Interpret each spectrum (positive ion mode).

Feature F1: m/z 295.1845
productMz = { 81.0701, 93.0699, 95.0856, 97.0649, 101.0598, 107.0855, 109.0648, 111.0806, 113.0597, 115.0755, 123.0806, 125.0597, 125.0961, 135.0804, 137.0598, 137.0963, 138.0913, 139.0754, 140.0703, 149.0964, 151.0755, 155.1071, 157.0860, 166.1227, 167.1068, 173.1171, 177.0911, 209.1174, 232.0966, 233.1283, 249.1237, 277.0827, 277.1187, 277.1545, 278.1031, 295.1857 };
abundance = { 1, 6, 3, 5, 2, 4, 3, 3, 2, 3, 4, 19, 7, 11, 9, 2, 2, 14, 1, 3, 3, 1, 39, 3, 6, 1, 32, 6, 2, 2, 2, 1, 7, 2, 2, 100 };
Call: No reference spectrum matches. No confident formula. Fragments with one fitting formula: 166.1227 C10H16NO+, 149.0964 C10H13O+, 135.0804 C9H11O+, 125.0961 C8H13O+, 115.0755 C6H11O2+, 111.0806 C7H11O+, 109.0648 C7H9O+, 107.0855 C8H11+, 101.0598 C5H9O2+, 97.0649 C6H9O+, 95.0856 C7H11+, 93.0699 C7H9+. Eluted at 2.2 min.

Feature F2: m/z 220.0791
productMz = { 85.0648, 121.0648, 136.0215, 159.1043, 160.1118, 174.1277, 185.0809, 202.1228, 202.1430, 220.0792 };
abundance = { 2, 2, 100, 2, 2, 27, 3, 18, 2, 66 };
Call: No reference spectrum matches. Tentative formulas, best first: C12H14NOS+ (score 0.87, explains 55%). Top candidate: [M+H]+ of C12H13NOS. Eluted at 2.2 min.

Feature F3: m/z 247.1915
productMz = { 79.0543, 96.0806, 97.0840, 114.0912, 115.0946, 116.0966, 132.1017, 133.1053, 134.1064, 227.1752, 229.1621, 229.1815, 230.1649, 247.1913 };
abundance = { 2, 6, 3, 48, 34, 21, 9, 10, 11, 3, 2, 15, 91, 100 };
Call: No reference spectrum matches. No confident formula. Mass differences fit NH3 to 230.1649, H2O to 229.1815. Fragments with one fitting formula: 96.0806 C6H10N+. Eluted at 2.3 min.

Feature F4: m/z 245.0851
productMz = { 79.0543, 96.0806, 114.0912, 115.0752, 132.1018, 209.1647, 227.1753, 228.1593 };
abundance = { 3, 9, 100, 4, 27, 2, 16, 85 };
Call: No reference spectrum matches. No confident formula. Eluted at 2.3 min.

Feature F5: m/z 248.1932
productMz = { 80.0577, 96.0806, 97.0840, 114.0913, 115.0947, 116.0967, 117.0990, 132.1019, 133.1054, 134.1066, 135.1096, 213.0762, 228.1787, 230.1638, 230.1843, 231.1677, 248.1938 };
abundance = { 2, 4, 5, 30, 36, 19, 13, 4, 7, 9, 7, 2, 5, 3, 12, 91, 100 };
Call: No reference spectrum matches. No confident formula. Mass differences fit NH3 to 231.1677. Eluted at 2.3 min.

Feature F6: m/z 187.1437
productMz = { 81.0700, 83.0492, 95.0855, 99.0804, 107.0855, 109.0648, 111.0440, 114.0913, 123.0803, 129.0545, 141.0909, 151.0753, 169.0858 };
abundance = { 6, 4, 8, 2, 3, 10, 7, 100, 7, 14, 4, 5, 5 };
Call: C9H19N2O2+; most likely C9H18N2O2 as [M+H]+. No structure assigned. Estimated probability 0.88. Eluted at 2.3 min.
Peaks: 81.0700 C6H9+; 83.0492 C5H7O+; 95.0855 C7H11+ (loss of C2H8N2O2); 109.0648 C7H9O+ (loss of C2H10N2O); 114.0913 C6H12NO+ (loss of C3H7NO)

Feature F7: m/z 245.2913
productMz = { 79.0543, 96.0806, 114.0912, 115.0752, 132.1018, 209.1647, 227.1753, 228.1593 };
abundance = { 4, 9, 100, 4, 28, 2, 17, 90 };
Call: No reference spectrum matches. No confident formula. Eluted at 2.3 min.

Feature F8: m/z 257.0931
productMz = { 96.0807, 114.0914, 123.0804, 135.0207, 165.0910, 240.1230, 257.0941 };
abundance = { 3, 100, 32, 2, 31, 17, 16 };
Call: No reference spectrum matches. No confident formula. Fragments with one fitting formula: 165.0910 C10H13O2+. Eluted at 2.3 min.

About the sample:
Source given for the study: environmental samples
Instrument: Q Exactive
Preparation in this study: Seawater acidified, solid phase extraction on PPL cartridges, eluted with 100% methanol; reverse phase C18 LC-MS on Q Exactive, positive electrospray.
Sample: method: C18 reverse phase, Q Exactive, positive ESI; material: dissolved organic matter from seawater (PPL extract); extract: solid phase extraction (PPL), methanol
Study: Lab ETNP 2017 and 2018
